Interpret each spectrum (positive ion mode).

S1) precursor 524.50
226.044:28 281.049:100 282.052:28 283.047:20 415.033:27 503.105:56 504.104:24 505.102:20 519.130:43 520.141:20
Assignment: Likely siloxane background ion. Eluted at 2.8 min.

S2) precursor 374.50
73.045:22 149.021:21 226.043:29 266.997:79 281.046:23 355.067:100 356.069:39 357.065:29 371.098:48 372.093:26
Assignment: Likely siloxane background ion. This scan alone may not settle the call. Eluted at 2.8 min.

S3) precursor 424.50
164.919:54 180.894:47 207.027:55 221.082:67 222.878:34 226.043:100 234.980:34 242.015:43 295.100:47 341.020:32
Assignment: Likely siloxane background ion. This scan alone may not settle the call. Eluted at 2.8 min.

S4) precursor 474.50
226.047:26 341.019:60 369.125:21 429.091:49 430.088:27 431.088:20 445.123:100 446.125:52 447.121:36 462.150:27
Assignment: Likely siloxane background ion. This scan alone may not settle the call. Eluted at 2.8 min.

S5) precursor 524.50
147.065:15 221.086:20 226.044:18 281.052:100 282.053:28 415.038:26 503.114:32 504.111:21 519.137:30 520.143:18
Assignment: Likely siloxane background ion. Eluted at 2.8 min.

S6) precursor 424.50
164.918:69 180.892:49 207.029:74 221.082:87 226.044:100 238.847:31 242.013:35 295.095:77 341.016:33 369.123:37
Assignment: Likely siloxane background ion. This scan alone may not settle the call. Eluted at 2.8 min.

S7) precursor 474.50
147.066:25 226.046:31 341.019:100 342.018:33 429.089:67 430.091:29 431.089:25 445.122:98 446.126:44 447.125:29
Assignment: Likely siloxane background ion. This scan alone may not settle the call. Eluted at 2.8 min.

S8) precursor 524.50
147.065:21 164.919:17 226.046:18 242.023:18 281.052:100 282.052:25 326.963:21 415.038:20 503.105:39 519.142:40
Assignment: Likely siloxane background ion. Eluted at 2.8 min.

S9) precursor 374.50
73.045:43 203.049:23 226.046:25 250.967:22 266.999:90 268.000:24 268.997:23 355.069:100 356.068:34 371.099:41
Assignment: Likely siloxane background ion. Eluted at 2.8 min.

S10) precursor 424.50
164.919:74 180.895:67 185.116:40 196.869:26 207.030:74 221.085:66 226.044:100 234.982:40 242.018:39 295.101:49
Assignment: Likely siloxane background ion. This scan alone may not settle the call. Eluted at 2.8 min.

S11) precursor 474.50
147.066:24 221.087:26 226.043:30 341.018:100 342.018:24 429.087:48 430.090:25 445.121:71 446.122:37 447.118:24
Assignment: Likely siloxane background ion. This scan alone may not settle the call. Eluted at 2.8 min.

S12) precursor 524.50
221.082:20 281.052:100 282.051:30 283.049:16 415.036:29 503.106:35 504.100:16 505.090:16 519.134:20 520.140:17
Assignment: Likely siloxane background ion. Eluted at 2.8 min.

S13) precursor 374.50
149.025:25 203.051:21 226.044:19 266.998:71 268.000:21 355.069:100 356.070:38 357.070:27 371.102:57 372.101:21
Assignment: Likely siloxane background ion. This scan alone may not settle the call. Eluted at 2.9 min.

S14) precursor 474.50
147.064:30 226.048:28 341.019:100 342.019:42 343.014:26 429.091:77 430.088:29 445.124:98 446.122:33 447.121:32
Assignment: Likely siloxane background ion. This scan alone may not settle the call. Eluted at 2.9 min.

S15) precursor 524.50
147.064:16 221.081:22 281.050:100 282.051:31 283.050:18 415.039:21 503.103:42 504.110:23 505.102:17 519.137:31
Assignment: Likely siloxane background ion. This scan alone may not settle the call. Eluted at 2.9 min.

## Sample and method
Organism: Homo sapiens
Instrument: TripleTOF 5600+
Method: SWATH positive mode
Clinical group: NASH with hepatocellular carcinoma
Material: serum
Dataset: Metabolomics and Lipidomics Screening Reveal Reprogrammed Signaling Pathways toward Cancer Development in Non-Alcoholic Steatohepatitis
Keywords: NASH, HCC, Cancer, Metabolomics
Repository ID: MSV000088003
